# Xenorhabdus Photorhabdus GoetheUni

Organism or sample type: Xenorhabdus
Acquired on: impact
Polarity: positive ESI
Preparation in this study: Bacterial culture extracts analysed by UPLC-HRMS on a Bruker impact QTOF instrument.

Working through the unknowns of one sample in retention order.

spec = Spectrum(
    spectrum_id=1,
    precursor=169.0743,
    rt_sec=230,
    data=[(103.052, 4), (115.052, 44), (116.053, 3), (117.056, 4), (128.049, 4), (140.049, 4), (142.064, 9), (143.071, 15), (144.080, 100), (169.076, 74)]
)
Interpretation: Ion formula probably C11H9N2+.

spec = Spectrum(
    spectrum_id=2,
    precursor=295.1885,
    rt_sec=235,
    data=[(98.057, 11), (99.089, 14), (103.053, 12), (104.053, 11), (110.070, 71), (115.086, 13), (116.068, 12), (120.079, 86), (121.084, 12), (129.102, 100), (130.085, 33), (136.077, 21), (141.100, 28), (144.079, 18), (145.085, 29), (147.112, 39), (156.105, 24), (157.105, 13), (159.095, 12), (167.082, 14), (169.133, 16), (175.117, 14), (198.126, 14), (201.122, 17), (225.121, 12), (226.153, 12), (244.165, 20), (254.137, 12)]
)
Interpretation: Low-mass fragments fit 116.068 C5H10NO2+, 115.086 C5H11N2O+, 99.089 C5H11N2+.

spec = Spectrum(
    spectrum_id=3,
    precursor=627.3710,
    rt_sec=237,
    data=[(169.133, 14, "C9H17N2O+"), (183.149, 18, "C10H19N2O+"), (197.128, 51, "C10H17N2O2+"), (198.132, 10), (199.108, 10), (201.123, 7), (211.144, 25, "C11H19N2O2+"), (212.147, 6), (216.098, 9), (217.118, 75), (218.119, 6), (244.126, 7), (268.164, 7), (294.182, 11), (300.153, 7, "C13H22N3O5+"), (310.211, 17), (312.192, 32), (313.197, 10), (318.166, 40), (329.182, 11), (367.235, 10), (383.266, 12), (393.249, 16), (411.259, 59), (412.263, 12), (528.302, 18, "C24H42N5O8+ (loss of C5H9NO)"), (529.300, 11, "C28H41N4O6+ (loss of CH10N2O3)"), (627.371, 100, "C29H51N6O9+ (precursor)")]
)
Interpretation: Tentatively CCC(C)C(NC(=O)C1CCCN1C(=O)C(N)C(C)C)C(=O)NC(C(=O)N1CCCC1C(=O)NC(C(=O)O)C(C)O)C(C)O or a related isomer (C29H50N6O9, [M+H]+). Class: Polypeptides.
Ranked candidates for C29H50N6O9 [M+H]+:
CCC(C)C(NC(=O)C1CCCN1C(=O)C(N)C(C)C)C(=O)NC(C(=O)N1CCCC1C(=O)NC(C(=O)O)C(C)O)C(C)O: 38%
CC(C)CC(NC(=O)C1CCCN1C(=O)C(N)C(C)C)C(=O)NC(C(=O)N1CCCC1C(=O)NC(C(=O)O)C(C)O)C(C)O (in silico): 4%
other: 58%

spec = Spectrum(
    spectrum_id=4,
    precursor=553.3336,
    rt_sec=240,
    data=[(147.075, 17, "C5H11N2O3+"), (169.133, 3), (183.149, 13, "C10H19N2O+"), (197.127, 3), (211.144, 23, "C11H19N2O2+"), (227.102, 3), (244.129, 100), (245.115, 10), (245.130, 9), (310.212, 5), (343.197, 5), (553.333, 27, "C26H45N6O7+ (precursor)")]
)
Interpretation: Tentatively CC(C)CC(N)C(=O)N1CCCC1C(=O)NC(C(=O)N1CCCC1C(=O)NC(CCC(N)=O)C(=O)O)C(C)C or a related isomer (C26H44N6O7, [M+H]+).
Ranked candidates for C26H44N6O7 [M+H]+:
CC(C)CC(N)C(=O)N1CCCC1C(=O)NC(C(=O)N1CCCC1C(=O)NC(CCC(N)=O)C(=O)O)C(C)C: 53%
CCC(C)C(N)C(=O)N1CCCC1C(=O)NC(C(=O)N1CCCC1C(=O)NC(CCC(N)=O)C(=O)O)C(C)C (in silico): 7%
other: 40%

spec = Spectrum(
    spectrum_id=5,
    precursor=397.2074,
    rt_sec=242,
    data=[(110.070, 33, "C5H8N3+"), (112.086, 9, "C5H10N3+"), (120.080, 25, "C8H10N+"), (129.101, 42, "C6H13N2O+"), (136.077, 11), (143.117, 11, "C7H15N2O+"), (144.078, 12), (156.075, 16, "C6H10N3O2+"), (169.060, 13, "C7H9N2O3+"), (171.114, 9, "C13H15+"), (183.077, 14), (183.149, 61, "C10H19N2O+"), (185.165, 10, "C10H21N2O+"), (211.143, 12, "C11H19N2O2+"), (217.096, 11, "C12H13N2O2+"), (217.132, 12, "C13H17N2O+"), (226.120, 9, "C15H16NO+"), (229.154, 100, "C11H21N2O3+"), (230.158, 16), (238.120, 17, "C16H16NO+"), (244.129, 9), (244.166, 13), (266.112, 57), (267.117, 10), (271.152, 10), (351.202, 33, "C17H27N4O4+ (loss of CH2O2)"), (381.185, 10), (382.174, 11)]
)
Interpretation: Likely formula C18H28N4O6 ([M+H]+, ion C18H29N4O6+).

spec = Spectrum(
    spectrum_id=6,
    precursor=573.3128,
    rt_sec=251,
    data=[(101.069, 15, "C4H9N2O+"), (110.069, 26, "C5H8N3+"), (129.101, 26, "C6H13N2O+"), (136.073, 22), (156.075, 9, "C6H10N3O2+"), (171.149, 9, "C9H19N2O+"), (183.150, 11), (199.179, 14, "C11H23N2O+"), (211.145, 24, "C16H19+"), (213.086, 9), (213.124, 21), (215.139, 11), (217.131, 19, "C13H17N2O+"), (226.121, 13, "C15H16NO+"), (227.175, 22), (230.112, 32), (244.130, 14), (245.129, 16), (261.126, 15), (279.134, 42), (286.175, 26), (314.169, 10), (347.192, 12), (362.136, 18), (376.186, 100), (377.188, 37), (556.290, 9), (573.312, 48, "C27H41N8O6+ (precursor)")]
)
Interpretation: Likely formula C27H40N8O6 ([M+H]+, ion C27H41N8O6+). This scan alone may not settle the call.

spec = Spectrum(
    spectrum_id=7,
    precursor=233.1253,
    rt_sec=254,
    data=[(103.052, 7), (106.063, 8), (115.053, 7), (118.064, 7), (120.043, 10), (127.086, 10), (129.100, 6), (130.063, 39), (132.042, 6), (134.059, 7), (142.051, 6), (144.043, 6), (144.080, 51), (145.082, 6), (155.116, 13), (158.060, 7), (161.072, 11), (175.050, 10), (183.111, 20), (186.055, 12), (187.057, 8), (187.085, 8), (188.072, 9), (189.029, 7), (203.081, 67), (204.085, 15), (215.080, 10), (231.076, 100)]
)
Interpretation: Ion formula probably C11H18N2NaO2+. This ion alone may not settle the call.

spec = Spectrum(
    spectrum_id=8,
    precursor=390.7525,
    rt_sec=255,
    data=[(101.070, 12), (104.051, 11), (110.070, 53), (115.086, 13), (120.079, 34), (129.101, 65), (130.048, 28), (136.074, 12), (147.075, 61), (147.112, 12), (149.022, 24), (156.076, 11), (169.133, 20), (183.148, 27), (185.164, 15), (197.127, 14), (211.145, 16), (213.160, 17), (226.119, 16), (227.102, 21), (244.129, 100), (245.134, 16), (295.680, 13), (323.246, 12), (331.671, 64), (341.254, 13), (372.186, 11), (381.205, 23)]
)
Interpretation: Low-mass fragments fit 115.086 C5H11N2O+, 101.070 C4H9N2O+.

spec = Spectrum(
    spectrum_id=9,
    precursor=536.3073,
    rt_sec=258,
    data=[(98.094, 23, "C6H12N+"), (101.069, 5, "C4H9N2O+"), (102.054, 3), (110.068, 7), (116.069, 4, "C5H10NO2+"), (120.079, 4, "C8H10N+"), (129.101, 8, "C6H13N2O+"), (136.075, 3), (167.154, 76, "C10H19N2+"), (168.156, 9), (183.149, 5, "C10H19N2O+"), (195.149, 67, "C11H19N2O+"), (196.153, 8), (212.100, 4), (217.119, 9, "C14H17O2+"), (223.144, 100), (224.147, 12), (229.118, 30), (244.164, 7, "C11H22N3O3+"), (292.200, 6), (312.190, 5), (314.170, 13), (320.196, 15, "C17H26N3O3+"), (326.170, 86), (327.173, 13), (329.181, 7), (439.257, 4), (536.309, 40, "C26H42N5O7+ (precursor)")]
)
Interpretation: Ion formula probably C26H42N5O7+.

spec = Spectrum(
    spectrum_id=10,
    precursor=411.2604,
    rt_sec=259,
    data=[(98.094, 15, "C6H12N+"), (110.069, 17, "C5H8N3+"), (112.110, 15, "C7H14N+"), (116.069, 8, "C5H10NO2+"), (120.079, 7, "C8H10N+"), (127.088, 6), (129.101, 12, "C6H13N2O+"), (136.073, 9), (141.137, 9, "C8H17N2+"), (147.076, 6, "C5H11N2O3+"), (153.101, 55, "C8H13N2O+"), (154.105, 6), (159.076, 17, "C6H11N2O3+"), (169.133, 45, "C9H17N2O+"), (181.097, 17, "C9H13N2O2+"), (183.148, 19, "C10H19N2O+"), (187.070, 10, "C7H11N2O4+"), (197.128, 37, "C10H17N2O2+"), (211.143, 11, "C11H19N2O2+"), (215.139, 100), (216.143, 7), (217.118, 24), (226.151, 7, "C11H20N3O2+"), (294.182, 6), (298.176, 40), (299.180, 7), (312.192, 6), (395.277, 6)]
)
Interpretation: Likely formula C20H34N4O5 ([M+H]+, ion C20H35N4O5+).

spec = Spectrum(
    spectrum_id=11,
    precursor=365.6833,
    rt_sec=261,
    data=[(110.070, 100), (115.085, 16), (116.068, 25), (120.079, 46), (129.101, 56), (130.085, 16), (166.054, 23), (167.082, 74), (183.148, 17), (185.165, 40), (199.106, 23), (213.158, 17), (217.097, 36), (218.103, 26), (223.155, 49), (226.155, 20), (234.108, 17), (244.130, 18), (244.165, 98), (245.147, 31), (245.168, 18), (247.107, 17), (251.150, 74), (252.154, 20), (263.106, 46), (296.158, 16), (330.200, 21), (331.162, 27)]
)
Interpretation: Low-mass fragments fit 116.068 C5H10NO2+, 115.085 C5H11N2O+.

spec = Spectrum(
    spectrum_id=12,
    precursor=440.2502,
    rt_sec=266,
    data=[(99.090, 19, "C5H11N2+"), (100.074, 8, "C5H10NO+"), (110.070, 11, "C5H8N3+"), (116.069, 8, "C5H10NO2+"), (120.080, 7, "C8H10N+"), (128.105, 9, "C7H14NO+"), (129.101, 8, "C6H13N2O+"), (130.048, 8, "C5H8NO3+"), (141.113, 10, "C6H13N4+"), (142.096, 5, "C6H12N3O+"), (147.075, 28, "C5H11N2O3+"), (167.154, 3), (169.134, 19, "C9H17N2O+"), (185.163, 4), (197.128, 8, "C10H17N2O2+"), (212.175, 6), (227.103, 8), (244.129, 100), (244.163, 7, "C11H22N3O3+"), (245.131, 13), (246.135, 4), (367.269, 11), (409.291, 34), (427.302, 62)]
)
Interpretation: Ion formula probably C20H34N5O6+.
Ranked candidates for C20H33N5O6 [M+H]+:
CC(C)C(NC(=O)C1CCCN1)C(=O)N1CCCC1C(=O)NC(CCC(N)=O)C(=O)O (in silico): 19%
other: 81%

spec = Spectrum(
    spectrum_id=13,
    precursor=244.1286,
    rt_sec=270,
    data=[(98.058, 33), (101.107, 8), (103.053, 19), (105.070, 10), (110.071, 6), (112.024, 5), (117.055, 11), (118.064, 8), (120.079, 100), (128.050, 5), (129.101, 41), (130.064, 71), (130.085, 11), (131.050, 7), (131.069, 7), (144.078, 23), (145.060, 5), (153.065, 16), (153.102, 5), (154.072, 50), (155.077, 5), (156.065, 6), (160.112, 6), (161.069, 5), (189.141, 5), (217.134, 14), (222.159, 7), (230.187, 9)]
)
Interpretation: Losses from the precursor: C3H9NO2 to 153.065. Formula candidates: C10H18N3O4+, score 0.52. If right, neutral C10H17N3O4, [M+H]+. If C10H18N3O4+: peaks explained: 161.069 C9H9N2O+, 156.065 C7H10NO3+, 153.102 C8H13N2O+, 153.065 C7H9N2O2+, 145.060 C5H9N2O3+, 131.050 C9H7O+, 130.085 C6H12NO2+, 130.064 C9H8N+, 129.101 C6H13N2O+, 128.050 C9H6N+, 120.079 C8H10N+, 118.064 C8H8N+, 117.055 C5H9O3+, 110.071 C5H8N3+, 105.070 C8H9+, 103.053 C8H7+, 101.107 C5H13N2+, 98.058 C5H8NO+.

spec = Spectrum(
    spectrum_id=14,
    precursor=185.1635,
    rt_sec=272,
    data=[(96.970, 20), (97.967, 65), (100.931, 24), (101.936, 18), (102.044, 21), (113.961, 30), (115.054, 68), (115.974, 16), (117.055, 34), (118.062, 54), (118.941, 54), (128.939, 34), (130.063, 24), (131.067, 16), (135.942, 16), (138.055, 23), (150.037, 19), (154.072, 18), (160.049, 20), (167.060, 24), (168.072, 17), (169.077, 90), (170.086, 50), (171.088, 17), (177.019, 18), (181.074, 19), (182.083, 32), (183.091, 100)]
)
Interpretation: Ion formula probably C10H21N2O+. This scan alone may not settle the call. Much of the strong signal is not assigned to this ion.

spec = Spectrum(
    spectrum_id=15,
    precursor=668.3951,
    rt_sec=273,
    data=[(98.058, 6, "C5H8NO+"), (126.054, 11, "C6H8NO2+"), (147.075, 7, "C5H11N2O3+"), (183.149, 40, "C10H19N2O+"), (184.151, 3), (195.112, 6, "C10H15N2O2+"), (211.144, 57), (212.146, 8), (230.113, 4), (248.124, 23), (263.108, 3), (308.197, 26), (309.198, 4), (312.191, 9), (314.172, 5), (393.284, 7), (409.245, 6, "C20H33N4O5+"), (421.280, 11), (440.250, 8, "C20H34N5O6+"), (458.260, 27), (459.264, 6), (504.318, 6), (522.328, 11), (555.313, 97), (556.317, 28), (557.320, 5), (650.387, 3), (668.397, 100, "C31H54N7O9+ (precursor)")]
)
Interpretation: Tentatively CCC(C)C(N)C(=O)N1CCCC1C(=O)N1CCCC1C(=O)NC(CC(C)C)C(=O)NC(C(=O)NC(CCC(N)=O)C(=O)O)C(C)O or a related isomer (C31H53N7O9, [M+H]+).
Ranked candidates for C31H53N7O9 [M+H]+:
CCC(C)C(N)C(=O)N1CCCC1C(=O)N1CCCC1C(=O)NC(CC(C)C)C(=O)NC(C(=O)NC(CCC(N)=O)C(=O)O)C(C)O: 37%
CCC(C)C(N)C(=O)N1CCCC1C(=O)N1CCCC1C(=O)NC(C(=O)NC(C(=O)NC(CCC(N)=O)C(=O)O)C(C)O)C(C)CC (in silico): 3%
other: 60%

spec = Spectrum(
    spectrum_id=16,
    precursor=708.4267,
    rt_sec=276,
    data=[(116.069, 4, "C5H10NO2+"), (169.133, 8, "C9H17N2O+"), (171.113, 5, "C8H15N2O2+"), (197.128, 15), (199.107, 14, "C9H15N2O3+"), (199.146, 4, "C15H19+"), (213.123, 86, "C10H17N2O3+"), (214.126, 8), (280.165, 5), (296.197, 14), (297.199, 4), (298.176, 46), (299.179, 8), (312.191, 11), (331.161, 4), (369.249, 11), (395.265, 6), (397.244, 65), (398.248, 15), (428.213, 27), (429.216, 5), (468.318, 14), (478.302, 10), (496.312, 100), (497.316, 25), (498.318, 5), (500.272, 6), (708.428, 37, "C34H58N7O9+ (precursor)")]
)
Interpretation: Likely CC(C)C(NC(=O)C(NC(=O)C1CCCN1C(=O)C(N)C(C)O)C(C)C)C(=O)NC(C(=O)N1CCCC1C(=O)N1CCCC1C(=O)O)C(C)C or a close isomer (C34H57N7O9, [M+H]+). Class: Polypeptides.
Ranked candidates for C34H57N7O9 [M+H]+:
CC(C)C(NC(=O)C(NC(=O)C1CCCN1C(=O)C(N)C(C)O)C(C)C)C(=O)NC(C(=O)N1CCCC1C(=O)N1CCCC1C(=O)O)C(C)C: 78%
other: 22%

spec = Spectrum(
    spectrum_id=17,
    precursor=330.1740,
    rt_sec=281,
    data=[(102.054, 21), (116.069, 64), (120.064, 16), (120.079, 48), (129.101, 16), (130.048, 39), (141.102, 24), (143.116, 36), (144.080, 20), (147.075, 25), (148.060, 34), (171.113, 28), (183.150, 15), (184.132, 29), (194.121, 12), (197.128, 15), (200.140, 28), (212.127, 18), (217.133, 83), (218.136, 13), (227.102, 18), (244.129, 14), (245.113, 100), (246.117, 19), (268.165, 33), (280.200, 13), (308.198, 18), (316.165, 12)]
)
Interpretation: Low-mass fragments fit 120.064 C4H10NO3+, 116.069 C5H10NO2+, 102.054 C4H8NO2+.

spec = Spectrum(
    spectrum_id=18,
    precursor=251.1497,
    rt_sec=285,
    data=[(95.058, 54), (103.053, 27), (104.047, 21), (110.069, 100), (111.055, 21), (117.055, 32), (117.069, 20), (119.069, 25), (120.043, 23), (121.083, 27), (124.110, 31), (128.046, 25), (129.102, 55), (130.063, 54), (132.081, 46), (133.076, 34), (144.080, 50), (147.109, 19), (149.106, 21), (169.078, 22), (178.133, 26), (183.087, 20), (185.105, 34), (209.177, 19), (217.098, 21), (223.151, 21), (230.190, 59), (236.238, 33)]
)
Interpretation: Losses from the precursor: C5H8 to 183.087. Low-mass fragments fit 119.069 C5H11O3+, 117.069 C9H9+, 111.055 C5H7N2O+.

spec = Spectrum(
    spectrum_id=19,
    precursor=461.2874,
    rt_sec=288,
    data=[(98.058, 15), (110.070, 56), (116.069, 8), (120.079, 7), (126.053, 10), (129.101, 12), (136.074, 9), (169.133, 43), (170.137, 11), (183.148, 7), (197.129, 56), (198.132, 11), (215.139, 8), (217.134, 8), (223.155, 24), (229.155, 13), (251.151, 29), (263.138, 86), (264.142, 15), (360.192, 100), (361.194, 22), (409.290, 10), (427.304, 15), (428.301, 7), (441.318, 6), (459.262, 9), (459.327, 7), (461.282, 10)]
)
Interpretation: Low-mass fragments fit 116.069 C5H10NO2+.
